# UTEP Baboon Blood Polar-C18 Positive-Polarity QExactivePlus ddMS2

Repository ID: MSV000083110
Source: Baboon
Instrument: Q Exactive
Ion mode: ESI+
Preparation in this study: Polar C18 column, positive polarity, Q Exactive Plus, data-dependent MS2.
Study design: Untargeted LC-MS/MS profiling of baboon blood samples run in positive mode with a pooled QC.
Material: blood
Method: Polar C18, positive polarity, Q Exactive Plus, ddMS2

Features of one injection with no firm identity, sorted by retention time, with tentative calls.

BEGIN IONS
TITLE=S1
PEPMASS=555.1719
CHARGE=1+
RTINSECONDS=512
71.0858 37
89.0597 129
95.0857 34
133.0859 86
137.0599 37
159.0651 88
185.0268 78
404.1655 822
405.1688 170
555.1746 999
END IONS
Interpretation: Tentative formulas, best first: C26H35O9S2+ (97% of fragment height). Top candidate: [M+H]+ of C26H34O9S2. If C26H35O9S2+: fragment formulas: 185.0268 C8H9O3S+, 159.0651 C7H11O4+, 137.0599 C8H9O2+, 133.0859 C6H13O3+, 95.0857 C7H11+, 89.0597 C4H9O2+, 71.0858 C5H11+.

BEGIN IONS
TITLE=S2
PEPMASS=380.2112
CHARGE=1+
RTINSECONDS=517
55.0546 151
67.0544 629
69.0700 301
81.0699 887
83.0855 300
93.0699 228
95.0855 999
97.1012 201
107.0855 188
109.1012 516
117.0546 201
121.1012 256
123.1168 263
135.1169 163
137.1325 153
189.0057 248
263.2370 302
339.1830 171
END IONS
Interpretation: Low-mass fragments fit 137.1325 C10H17+, 135.1169 C10H15+, 123.1168 C9H15+, 121.1012 C9H13+, 117.0546 C5H9O3+, 109.1012 C8H13+, 107.0855 C8H11+, 97.1012 C7H13+, 95.0855 C7H11+, 93.0699 C7H9+, 83.0855 C6H11+, 81.0699 C6H9+, 69.0700 C5H9+, 67.0544 C5H7+, 55.0546 C4H7+.

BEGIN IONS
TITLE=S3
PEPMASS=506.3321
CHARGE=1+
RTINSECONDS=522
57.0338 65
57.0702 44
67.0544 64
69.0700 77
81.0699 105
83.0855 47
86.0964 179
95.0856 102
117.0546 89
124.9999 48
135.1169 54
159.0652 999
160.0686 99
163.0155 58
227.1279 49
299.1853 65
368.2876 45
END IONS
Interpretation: Low-mass fragments fit 159.0652 C7H11O4+, 135.1169 C10H15+, 117.0546 C5H9O3+, 95.0856 C7H11+, 86.0964 C5H12N+, 81.0699 C6H9+, 69.0700 C5H9+, 67.0544 C5H7+, 57.0338 C3H5O+.

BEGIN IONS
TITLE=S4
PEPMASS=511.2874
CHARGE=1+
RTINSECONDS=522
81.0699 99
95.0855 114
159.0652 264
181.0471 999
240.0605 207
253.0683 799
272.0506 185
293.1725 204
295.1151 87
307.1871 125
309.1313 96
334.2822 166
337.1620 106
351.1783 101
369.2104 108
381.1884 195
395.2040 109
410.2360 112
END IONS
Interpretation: Low-mass fragments fit 159.0652 C7H11O4+, 95.0855 C7H11+, 81.0699 C6H9+.

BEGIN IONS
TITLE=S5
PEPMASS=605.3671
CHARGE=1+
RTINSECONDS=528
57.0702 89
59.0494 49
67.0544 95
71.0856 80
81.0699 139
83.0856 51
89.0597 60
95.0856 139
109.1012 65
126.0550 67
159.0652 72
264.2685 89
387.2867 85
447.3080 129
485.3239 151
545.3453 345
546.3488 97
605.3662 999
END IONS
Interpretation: Mass differences fit C2H4O2 to 545.3453. Low-mass fragments fit 159.0652 C7H11O4+, 126.0550 C6H8NO2+, 109.1012 C8H13+, 95.0856 C7H11+, 89.0597 C4H9O2+, 83.0856 C6H11+, 81.0699 C6H9+, 71.0856 C5H11+, 67.0544 C5H7+, 59.0494 C3H7O+, 57.0702 C4H9+. Possible markers: 89.0597 (polyethylene glycol unit).

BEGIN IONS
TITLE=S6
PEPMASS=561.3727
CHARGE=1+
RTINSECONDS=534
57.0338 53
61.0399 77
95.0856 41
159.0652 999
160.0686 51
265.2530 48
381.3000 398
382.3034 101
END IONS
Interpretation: Low-mass fragments fit 159.0652 C7H11O4+, 57.0338 C3H5O+.

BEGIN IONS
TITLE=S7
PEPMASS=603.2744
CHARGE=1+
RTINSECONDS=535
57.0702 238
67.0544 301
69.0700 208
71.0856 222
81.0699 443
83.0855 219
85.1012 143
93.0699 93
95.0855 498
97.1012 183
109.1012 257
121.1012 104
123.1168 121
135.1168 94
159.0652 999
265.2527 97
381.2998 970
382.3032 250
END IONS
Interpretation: Low-mass fragments fit 159.0652 C7H11O4+, 135.1168 C10H15+, 123.1168 C9H15+, 121.1012 C9H13+, 109.1012 C8H13+, 97.1012 C7H13+, 95.0855 C7H11+, 93.0699 C7H9+, 85.1012 C6H13+, 83.0855 C6H11+, 81.0699 C6H9+, 71.0856 C5H11+, 69.0700 C5H9+, 67.0544 C5H7+, 57.0702 C4H9+.

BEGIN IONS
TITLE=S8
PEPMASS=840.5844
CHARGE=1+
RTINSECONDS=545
59.0494 52 C3H7O+
67.0544 51 C5H7+
69.0700 55 C5H9+
81.0699 56 C6H9+
83.0856 41 C6H11+
86.0964 329 C5H12N+
89.0597 95
95.0856 58 C7H11+
124.9999 48
133.0860 43
146.9818 357 C2H5NaO4P+
184.0734 999
185.0770 110
657.5198 85
780.4995 42
781.5121 191 C45H75NaO7P+ loss of C3H9N
782.5156 71
840.5845 114 C48H84NNaO7P+ precursor
END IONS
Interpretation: Tentative composition C48H84NNaO7P+. Likely class: Glycerophospholipids.

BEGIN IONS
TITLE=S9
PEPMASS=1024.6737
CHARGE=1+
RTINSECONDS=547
252.2686 100 C17H34N+
264.2686 999 C18H34N+
265.2721 118
282.2791 113 C18H36NO+
502.4983 59 C34H64NO+
520.5089 268
521.5121 74
END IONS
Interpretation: Likely formula C52H97NO18 ([M+H]+, ion C52H98NO18+). Likely class: Sphingolipids.
Structure candidates for C52H97NO18 [M+H]+, most likely first: CCCCCCCCCCCCCC=CC(O)C(COC1OC(CO)C(OC2OC(CO)C(OC3OC(CO)C(O)C(O)C3O)C(O)C2O)C(O)C1O)NC(=O)CCCCCCCCCCCCCCC, p=29% | iGb3Cer d18:1/16:0, CCCCCCCCCCCCCC=CC(O)C(COC1OC(CO)C(OC2OC(CO)C(O)C(OC3OC(CO)C(O)C(O)C3O)C2O)C(O)C1O)NC(=O)CCCCCCCCCCCCCCC, p=9% | CCCCCCCCCCCCCC=CC(O)C(COC1OC(COC2OC(COC3OC(CO)C(O)C(O)C3O)C(O)C(O)C2O)C(O)C(O)C1O)NC(=O)CCCCCCCCCCCCCCC, p=5% | none of these, p=57%

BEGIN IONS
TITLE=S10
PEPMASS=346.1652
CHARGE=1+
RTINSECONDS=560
57.0702 63 C4H9+
69.0700 45 C5H9+
81.0699 113 C6H9+
83.0855 126 C6H11+
95.0855 134 C7H11+
109.1012 254 C8H13+
123.1168 290 C9H15+
137.1325 72 C10H17+
167.9935 999
168.9969 67
184.0733 229 C9H12O4+•
208.0249 158 C9H6NO5+ loss of C10H18
250.2529 99
346.1655 927 C19H24NO5+ precursor
END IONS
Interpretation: Tentative composition C19H24NO5+. This spectrum alone may not be enough to confirm it.

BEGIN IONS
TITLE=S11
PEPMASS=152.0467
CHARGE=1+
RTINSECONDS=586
88.0042 216
89.0019 81
100.0142 44
110.0200 89
111.0201 999 C4H8KO+ loss of C2H3N
112.0177 377
115.9639 40
END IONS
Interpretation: Tentative composition C6H11KNO+. This ion alone may not settle the call.

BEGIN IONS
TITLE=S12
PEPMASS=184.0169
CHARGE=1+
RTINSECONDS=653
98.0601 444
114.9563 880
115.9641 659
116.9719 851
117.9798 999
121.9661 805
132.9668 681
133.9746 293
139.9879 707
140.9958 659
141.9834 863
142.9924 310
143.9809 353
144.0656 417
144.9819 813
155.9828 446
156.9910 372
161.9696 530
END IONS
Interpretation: Reads as inorganic or metal-containing ion.

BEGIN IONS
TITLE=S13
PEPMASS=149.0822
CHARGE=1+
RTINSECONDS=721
66.0340 64 C4H4N+ loss of C3H5N3
67.0292 999 C3H3N2+ loss of C4H6N2
68.0496 69 C4H6N+ loss of C3H3N3
107.0604 204 C6H7N2+ loss of CH2N2
108.0568 50
108.0684 198 C6H8N2+•
109.0763 158 C6H9N2+ loss of CN2
110.0839 184
122.0712 74 C6H8N3+ loss of HCN
133.0760 78
149.0817 767 C7H9N4+ precursor
END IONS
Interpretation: Likely formula C7H8N4 ([M+H]+, ion C7H9N4+).
Structure candidates for C7H8N4 [M+H]+, most likely first: (4,6-Dimethylpyrimidin-2-yl)cyanamide, Cc1cc(C)nc(NC#N)n1, p=4% | (2,6-dimethylpyrimidin-4-yl)cyanamide, Cc1cc(NC#N)nc(C)n1, p=4% | 5,7-dimethyl-[1,2,4]triazolo[1,5-a]pyrimidine, Cc1cc(C)n2ncnc2n1, p=4% | none of these, p=88%

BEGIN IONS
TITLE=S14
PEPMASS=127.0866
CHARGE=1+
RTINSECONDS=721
58.0654 293 C3H8N+ loss of C3H3NO
59.0607 848 C2H7N2+ loss of C4H4O
68.0496 306 C4H6N+ loss of C2H5NO
69.0336 161 C4H5O+ loss of C2H6N2
70.0652 467 C4H8N+ loss of C2H3NO
81.0448 249 C4H5N2+ loss of C2H6O
82.0652 666 C5H8N+ loss of CH3NO
83.0604 123 C4H7N2+ loss of C2H4O
84.0808 153 C5H10N+ loss of HNCO
85.0397 232 C3H5N2O+ loss of C3H6
85.0760 954 C4H9N2+ loss of C2H2O
86.0601 314 C4H8NO+ loss of C2H3N
99.0917 98 C5H11N2+ loss of CO
100.0758 290 C5H10NO+ loss of HCN
109.0761 322 C6H9N2+ loss of H2O
111.0554 107 C5H7N2O+ loss of CH4
111.0917 972
127.0867 999 C6H11N2O+ precursor
END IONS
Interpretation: Composition C6H11N2O+; not identified further.

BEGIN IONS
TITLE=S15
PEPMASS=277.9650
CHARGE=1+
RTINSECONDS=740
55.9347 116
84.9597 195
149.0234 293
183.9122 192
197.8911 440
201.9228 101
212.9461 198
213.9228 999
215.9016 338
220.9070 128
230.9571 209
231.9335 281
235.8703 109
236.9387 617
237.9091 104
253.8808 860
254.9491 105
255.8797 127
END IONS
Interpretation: Reads as inorganic or metal-containing ion.

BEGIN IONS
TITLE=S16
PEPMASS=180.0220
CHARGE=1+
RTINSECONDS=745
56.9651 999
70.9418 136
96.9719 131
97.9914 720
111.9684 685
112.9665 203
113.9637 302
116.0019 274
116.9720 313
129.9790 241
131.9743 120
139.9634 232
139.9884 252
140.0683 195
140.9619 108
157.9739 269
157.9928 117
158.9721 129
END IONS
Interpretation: Reads as inorganic or metal-containing ion.
